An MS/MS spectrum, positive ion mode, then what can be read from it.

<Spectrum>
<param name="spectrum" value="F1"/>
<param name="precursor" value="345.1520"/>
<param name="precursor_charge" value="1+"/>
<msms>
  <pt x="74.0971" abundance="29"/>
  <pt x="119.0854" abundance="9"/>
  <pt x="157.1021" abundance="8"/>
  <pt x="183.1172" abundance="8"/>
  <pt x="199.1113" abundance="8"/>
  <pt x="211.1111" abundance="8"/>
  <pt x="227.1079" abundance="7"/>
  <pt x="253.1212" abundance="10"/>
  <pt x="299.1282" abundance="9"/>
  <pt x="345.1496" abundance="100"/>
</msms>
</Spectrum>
Low-mass fragments fit 119.0854 C9H11+, 74.0971 C4H12N+. Elutes at 208 s.

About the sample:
Source given for the study: environmental samples
Mass spectrometer: Q Exactive HF
Preparation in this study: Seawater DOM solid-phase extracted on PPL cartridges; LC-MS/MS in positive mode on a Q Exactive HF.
Extract: PPL solid-phase extraction
Material: seawater dissolved organic matter
Setting: incubation experiment E1
Method: LC-MS/MS positive mode, Q Exactive HF
Project: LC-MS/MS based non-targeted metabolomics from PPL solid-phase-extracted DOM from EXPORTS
